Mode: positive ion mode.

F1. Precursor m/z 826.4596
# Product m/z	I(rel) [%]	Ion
70.065	100	C4H8N+
72.081	12	C4H10N+
84.044	12	C4H6NO+
84.081	12	C5H10N+
86.096	21	C5H12N+
110.071	7	C5H8N3+
127.086	12	C6H11N2O+
129.103	13	C6H13N2O+
155.081	23	C7H11N2O2+
183.149	10	C10H19N2O+
Best ion formula, uncertain: C44H60N9O7+. Class: Carboxylic acids and derivatives. Eluted at 4.0 min.

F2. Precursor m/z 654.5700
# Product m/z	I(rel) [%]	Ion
57.070	85	C4H9+
71.086	92	C5H11+
81.070	50	C6H9+
83.049	48	C5H7O+
83.086	45	C6H11+
89.060	51
95.085	70	C7H11+
99.081	47	C6H11O+
355.284	100	C21H39O4+
521.455	43	C33H61O4+
Best ion formula, uncertain: C39H76NO6+. Eluted at 8.1 min.

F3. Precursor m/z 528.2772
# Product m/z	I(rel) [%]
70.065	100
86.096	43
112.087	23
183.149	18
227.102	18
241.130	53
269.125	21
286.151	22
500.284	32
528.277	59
Neutral losses: CO to 500.284. Low-mass fragments fit 112.087 C5H10N3+, 86.096 C5H12N+, 70.065 C4H8N+. Eluted at 3.7 min.

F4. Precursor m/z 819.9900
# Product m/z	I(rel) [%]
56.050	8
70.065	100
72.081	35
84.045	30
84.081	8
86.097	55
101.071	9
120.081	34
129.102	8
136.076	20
Low-mass fragments fit 136.076 C8H10NO+, 129.102 C6H13N2O+, 120.081 C8H10N+, 101.071 C4H9N2O+, 86.097 C5H12N+, 84.081 C5H10N+, 84.045 C4H6NO+, 72.081 C4H10N+, 70.065 C4H8N+, 56.050 C3H6N+. Eluted at 5.2 min.

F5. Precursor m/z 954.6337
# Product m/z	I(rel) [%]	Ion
67.055	7	C5H7+
81.070	27	C6H9+
87.044	16	C4H7O2+
89.060	49	C4H9O2+
95.085	22	C7H11+
99.044	23	C5H7O2+
123.117	7	C9H15+
133.086	25	C6H13O3+
155.070	9	C8H11O3+
307.263	100	C20H35O2+
Best ion formula, uncertain: C48H92NO17+. Eluted at 8.3 min.

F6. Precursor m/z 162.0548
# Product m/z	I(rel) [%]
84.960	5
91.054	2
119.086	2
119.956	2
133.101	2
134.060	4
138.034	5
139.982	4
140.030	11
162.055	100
Likely formula C9H7NO2 ([M+H]+, ion C9H8NO2+). Eluted at 5.9 min.

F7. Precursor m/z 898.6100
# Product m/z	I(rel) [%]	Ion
57.070	15	C4H9+
71.086	38	C5H11+
85.101	18	C6H13+
87.044	34	C4H7O2+
89.060	100	C4H9O2+
133.086	60	C6H13O3+
147.080	7	C10H11O+
177.113	5	C8H17O4+
247.206	26	C17H27O+
291.233	15	C19H31O2+
Tentatively CCCCCCCCCc1ccc(OCCOCCOCCOCCOCCOCCOCCOCCOCCOCCOCCOCCOCCOCCOCCO)cc1 or a related isomer (C45H84O16, [M+NH4]+). Class: Phenol ethers. Eluted at 7.6 min.
Chance of each structure for C45H84O16 [M+NH4]+: CCCCCCCCCc1ccc(OCCOCCOCCOCCOCCOCCOCCOCCOCCOCCOCCOCCOCCOCCOCCO)cc1 (0.38); CCCCCCCCCc1ccccc1OCCOCCOCCOCCOCCOCCOCCOCCOCCOCCOCCOCCOCCOCCOCCO (0.06); CCC(C)CCC(CC)c1ccc(OCCOCCOCCOCCOCCOCCOCCOCCOCCOCCOCCOCCOCCOCCOCCO)cc1 (0.04); CCCCCCC(C)(C)c1ccc(OCCOCCOCCOCCOCCOCCOCCOCCOCCOCCOCCOCCOCCOCCOCCO)cc1 (0.04); CCCCCC(C)(CC)c1ccc(OCCOCCOCCOCCOCCOCCOCCOCCOCCOCCOCCOCCOCCOCCOCCO)cc1 (0.03); not listed (0.45)

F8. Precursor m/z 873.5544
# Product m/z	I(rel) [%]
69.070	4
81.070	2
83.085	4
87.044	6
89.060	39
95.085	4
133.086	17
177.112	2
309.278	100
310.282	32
Low-mass fragments fit 133.086 C6H13O3+, 89.060 C4H9O2+, 87.044 C4H7O2+. Eluted at 8.7 min.

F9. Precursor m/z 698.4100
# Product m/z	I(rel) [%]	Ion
70.065	100	C4H8N+
84.081	17	C5H10N+
86.097	37	C5H12N+
129.102	16	C6H13N2O+
183.149	51	C10H19N2O+
211.144	41	C11H19N2O2+
217.118	51	C9H17N2O4+
294.180	12	C15H24N3O3+
312.191	43	C15H26N3O4+
318.165	13	C13H24N3O6+
Likely formula C32H55N7O10 ([M+H]+, ion C32H56N7O10+). Eluted at 3.8 min.

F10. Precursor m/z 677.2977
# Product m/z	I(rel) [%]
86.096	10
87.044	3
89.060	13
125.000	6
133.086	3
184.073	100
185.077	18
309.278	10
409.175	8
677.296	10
Low-mass fragments fit 89.060 C4H9O2+, 86.096 C5H12N+. Eluted at 8.2 min.

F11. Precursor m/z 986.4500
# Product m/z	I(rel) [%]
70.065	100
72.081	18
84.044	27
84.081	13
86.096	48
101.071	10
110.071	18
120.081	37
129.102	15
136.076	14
Low-mass fragments fit 136.076 C8H10NO+, 129.102 C6H13N2O+, 120.081 C8H10N+, 110.071 C5H8N3+, 101.071 C4H9N2O+, 86.096 C5H12N+, 84.081 C5H10N+, 84.044 C4H6NO+, 72.081 C4H10N+, 70.065 C4H8N+. Eluted at 6.6 min.

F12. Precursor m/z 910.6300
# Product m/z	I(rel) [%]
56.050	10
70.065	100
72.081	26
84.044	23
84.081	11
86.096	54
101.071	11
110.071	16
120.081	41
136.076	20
Low-mass fragments fit 136.076 C8H10NO+, 120.081 C8H10N+, 110.071 C5H8N3+, 101.071 C4H9N2O+, 86.096 C5H12N+, 84.081 C5H10N+, 84.044 C4H6NO+, 72.081 C4H10N+, 70.065 C4H8N+, 56.050 C3H6N+. Eluted at 5.8 min.

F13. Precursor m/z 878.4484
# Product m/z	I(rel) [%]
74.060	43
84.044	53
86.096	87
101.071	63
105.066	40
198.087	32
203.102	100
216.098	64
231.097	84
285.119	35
Low-mass fragments fit 105.066 C3H9N2O2+, 101.071 C4H9N2O+, 86.096 C5H12N+, 84.044 C4H6NO+, 74.060 C3H8NO+. Eluted at 4.0 min.

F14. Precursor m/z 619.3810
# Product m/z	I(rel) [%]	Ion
70.065	100	C4H8N+
84.081	93	C5H10N+
86.097	43	C5H12N+
101.107	19	C5H13N2+
120.081	23	C8H10N+
129.102	51	C6H13N2O+
197.165	27	C11H21N2O+
244.166	32	C11H22N3O3+
279.134	31
341.255	20	C17H33N4O3+
Tentatively CCC(C)C(NC(=O)C(NC(=O)C(N)CCCCN)C(C)C)C(=O)N1CCCC1C(=O)NC(Cc1ccc(O)cc1)C(=O)O or a related isomer (C31H50N6O7, [M+H]+). Eluted at 3.7 min.
Chance of each structure for C31H50N6O7 [M+H]+: CCC(C)C(NC(=O)C(NC(=O)C(N)CCCCN)C(C)C)C(=O)N1CCCC1C(=O)NC(Cc1ccc(O)cc1)C(=O)O (0.11); not listed (0.89)

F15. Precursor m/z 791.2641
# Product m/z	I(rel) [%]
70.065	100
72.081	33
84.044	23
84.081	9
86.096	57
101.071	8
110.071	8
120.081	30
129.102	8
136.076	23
Low-mass fragments fit 136.076 C8H10NO+, 129.102 C6H13N2O+, 120.081 C8H10N+, 110.071 C5H8N3+, 101.071 C4H9N2O+, 86.096 C5H12N+, 84.081 C5H10N+, 84.044 C4H6NO+, 72.081 C4H10N+, 70.065 C4H8N+. Eluted at 5.0 min.

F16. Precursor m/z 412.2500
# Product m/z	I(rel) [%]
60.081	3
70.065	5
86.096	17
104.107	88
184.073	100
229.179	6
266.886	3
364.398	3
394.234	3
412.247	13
Low-mass fragments fit 104.107 C5H14NO+, 86.096 C5H12N+. Formula candidates: C22H38NO4S+ (74% of fragment height). Eluted at 5.4 min.

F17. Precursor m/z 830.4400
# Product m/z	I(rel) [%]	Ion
56.050	9	C3H6N+
70.065	100	C4H8N+
72.081	31	C4H10N+
84.045	24	C4H6NO+
84.081	9	C5H10N+
86.097	54	C5H12N+
101.071	10	C4H9N2O+
120.081	31	C8H10N+
136.076	18	C8H10NO+
169.134	9	C9H17N2O+
Best ion formula, uncertain: C39H60N9O11+. Eluted at 5.2 min.

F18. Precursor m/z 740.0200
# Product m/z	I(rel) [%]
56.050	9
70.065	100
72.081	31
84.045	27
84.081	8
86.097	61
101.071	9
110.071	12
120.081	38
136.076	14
Low-mass fragments fit 136.076 C8H10NO+, 120.081 C8H10N+, 110.071 C5H8N3+, 101.071 C4H9N2O+, 86.097 C5H12N+, 84.081 C5H10N+, 84.045 C4H6NO+, 72.081 C4H10N+, 70.065 C4H8N+, 56.050 C3H6N+. Eluted at 5.2 min.

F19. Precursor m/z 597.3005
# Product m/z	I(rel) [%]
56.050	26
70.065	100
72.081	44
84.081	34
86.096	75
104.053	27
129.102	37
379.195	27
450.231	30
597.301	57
Low-mass fragments fit 129.102 C6H13N2O+, 86.096 C5H12N+, 84.081 C5H10N+, 72.081 C4H10N+, 70.065 C4H8N+, 56.050 C3H6N+. Eluted at 4.1 min.

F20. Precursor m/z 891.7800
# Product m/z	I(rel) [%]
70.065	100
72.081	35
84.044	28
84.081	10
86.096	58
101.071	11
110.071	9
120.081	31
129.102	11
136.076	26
Low-mass fragments fit 136.076 C8H10NO+, 129.102 C6H13N2O+, 120.081 C8H10N+, 110.071 C5H8N3+, 101.071 C4H9N2O+, 86.096 C5H12N+, 84.081 C5H10N+, 84.044 C4H6NO+, 72.081 C4H10N+, 70.065 C4H8N+. Eluted at 5.4 min.

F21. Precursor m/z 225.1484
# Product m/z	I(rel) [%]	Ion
84.960	15
101.950	20
114.956	11
119.961	9
137.971	9
156.976	8
160.986	16
161.970	15
162.007	16
165.127	100	C11H17O+
Best ion formula, uncertain: C13H21O3+. Eluted at 6.9 min.
Chance of each structure for C13H20O3 [M+H]+: (1-methyl-3-oxo-2-pent-2-enylcyclopentyl) acetate, CCC=CCC1C(=O)CCC1(C)OC(C)=O (0.08); CCC12CCCCC1(C(=O)OC)C=C(C)O2 (0.05); 2-(3-hydroxy-5-methyl-1-adamantyl)acetic acid, CC12CC3CC(O)(C1)CC(CC(=O)O)(C3)C2 (0.05); not listed (0.82)

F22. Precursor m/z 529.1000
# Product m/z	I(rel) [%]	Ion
221.036	48
225.063	37	C11H10N2NaO2+
237.049	69
293.039	57
324.078	28	C15H15N3NaO2S+
326.093	70
327.026	29
329.039	47
485.110	100	C21H26N4NaO2S3+
529.099	68	C22H26N4NaO4S3+ precursor
Likely formula C22H26N4O4S3 ([M+Na]+, ion C22H26N4NaO4S3+). Eluted at 5.6 min.

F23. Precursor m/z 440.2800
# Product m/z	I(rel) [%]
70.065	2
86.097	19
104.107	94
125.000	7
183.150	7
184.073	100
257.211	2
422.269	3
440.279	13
Low-mass fragments fit 104.107 C5H14NO+, 86.097 C5H12N+. Eluted at 5.9 min.

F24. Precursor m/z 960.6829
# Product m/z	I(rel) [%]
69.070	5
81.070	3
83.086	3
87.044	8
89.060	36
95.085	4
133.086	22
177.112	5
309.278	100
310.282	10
Low-mass fragments fit 133.086 C6H13O3+, 89.060 C4H9O2+, 87.044 C4H7O2+, 69.070 C5H9+. Eluted at 8.7 min.

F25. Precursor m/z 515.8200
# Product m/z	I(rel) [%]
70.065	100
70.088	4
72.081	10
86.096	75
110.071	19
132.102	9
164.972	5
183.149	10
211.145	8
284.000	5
Low-mass fragments fit 132.102 C6H14NO2+, 110.071 C5H8N3+, 86.096 C5H12N+, 72.081 C4H10N+, 70.065 C4H8N+. Eluted at 5.2 min.

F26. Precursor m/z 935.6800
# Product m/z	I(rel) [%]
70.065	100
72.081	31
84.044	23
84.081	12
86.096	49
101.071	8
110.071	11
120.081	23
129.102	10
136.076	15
Low-mass fragments fit 136.076 C8H10NO+, 129.102 C6H13N2O+, 120.081 C8H10N+, 110.071 C5H8N3+, 101.071 C4H9N2O+, 86.096 C5H12N+, 84.081 C5H10N+, 84.044 C4H6NO+, 72.081 C4H10N+, 70.065 C4H8N+. Eluted at 6.0 min.

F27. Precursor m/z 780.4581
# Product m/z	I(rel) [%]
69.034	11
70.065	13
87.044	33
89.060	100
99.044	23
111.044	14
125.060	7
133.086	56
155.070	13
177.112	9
Low-mass fragments fit 155.070 C8H11O3+, 133.086 C6H13O3+, 125.060 C7H9O2+, 111.044 C6H7O2+, 99.044 C5H7O2+, 89.060 C4H9O2+, 87.044 C4H7O2+, 70.065 C4H8N+, 69.034 C4H5O+. Eluted at 4.4 min.

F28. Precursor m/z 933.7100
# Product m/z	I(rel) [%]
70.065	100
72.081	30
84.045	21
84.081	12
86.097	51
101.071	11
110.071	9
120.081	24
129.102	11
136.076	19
Low-mass fragments fit 136.076 C8H10NO+, 129.102 C6H13N2O+, 120.081 C8H10N+, 110.071 C5H8N3+, 101.071 C4H9N2O+, 86.097 C5H12N+, 84.081 C5H10N+, 84.045 C4H6NO+, 72.081 C4H10N+, 70.065 C4H8N+. Eluted at 5.3 min.

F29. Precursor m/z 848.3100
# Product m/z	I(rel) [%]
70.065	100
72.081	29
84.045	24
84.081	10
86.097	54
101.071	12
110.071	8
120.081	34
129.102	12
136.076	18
Low-mass fragments fit 136.076 C8H10NO+, 129.102 C6H13N2O+, 120.081 C8H10N+, 110.071 C5H8N3+, 101.071 C4H9N2O+, 86.097 C5H12N+, 84.081 C5H10N+, 84.045 C4H6NO+, 72.081 C4H10N+, 70.065 C4H8N+. Eluted at 5.6 min.

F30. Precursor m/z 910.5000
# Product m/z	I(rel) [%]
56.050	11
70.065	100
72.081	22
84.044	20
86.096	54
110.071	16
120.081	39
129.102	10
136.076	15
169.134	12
Low-mass fragments fit 169.134 C9H17N2O+, 136.076 C8H10NO+, 129.102 C6H13N2O+, 120.081 C8H10N+, 110.071 C5H8N3+, 86.096 C5H12N+, 84.044 C4H6NO+, 72.081 C4H10N+, 70.065 C4H8N+, 56.050 C3H6N+. Eluted at 5.9 min.

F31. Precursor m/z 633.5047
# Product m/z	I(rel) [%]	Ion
57.070	30	C4H9+
71.086	49	C5H11+
83.086	15	C6H11+
89.060	92
95.085	33	C7H11+
99.080	34	C6H11O+
133.086	33
309.280	47	C20H37O2+
355.285	27	C21H39O4+
633.506	100	C37H70NaO6+ precursor
Best ion formula, uncertain: C37H70NaO6+. Eluted at 8.1 min.

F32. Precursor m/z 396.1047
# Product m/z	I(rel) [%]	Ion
70.065	26	C4H8N+
85.076	22	C4H9N2+
121.028	45	C7H5O2+
128.053	47	C6H10NS+
155.064	27	C7H11N2S+
158.027	38	C6H8NO2S+
213.069	56	C9H13N2O2S+
233.041	32
259.056	100	C10H15N2O2S2+
396.105	38	C17H22N3O4S2+ precursor
Likely formula C17H21N3O4S2 ([M+H]+, ion C17H22N3O4S2+). Eluted at 5.1 min.

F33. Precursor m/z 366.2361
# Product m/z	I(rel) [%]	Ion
70.065	54	C4H8N+
72.081	23	C4H10N+
86.096	100	C5H12N+
110.071	25	C5H8N3+
120.081	12	C8H10N+
129.102	20	C6H13N2O+
136.075	23	C8H10NO+
138.055	22	C7H8NO2+
267.168	35	C12H24N2NaO3+
366.236	84	C17H33N3NaO4+ precursor
Likely formula C17H33N3O4 ([M+Na]+, ion C17H33N3NaO4+). This scan alone may not settle the call. Eluted at 3.9 min.

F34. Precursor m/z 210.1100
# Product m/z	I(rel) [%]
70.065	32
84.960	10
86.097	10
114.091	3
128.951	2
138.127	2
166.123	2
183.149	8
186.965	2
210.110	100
Low-mass fragments fit 138.127 C9H16N+, 114.091 C6H12NO+, 86.097 C5H12N+, 70.065 C4H8N+. Eluted at 3.9 min.

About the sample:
Source given for the study: food fermentation metagenome
Acquired on: Q Exactive
Preparation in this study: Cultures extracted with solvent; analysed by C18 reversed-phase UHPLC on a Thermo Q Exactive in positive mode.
This injection: method: C18 RP-UHPLC positive, Q Exactive; treatment: monoculture
Title: cheese cultures - Jan 2018
Tags: cheese, bacteria, fungi, untargeted
Accession: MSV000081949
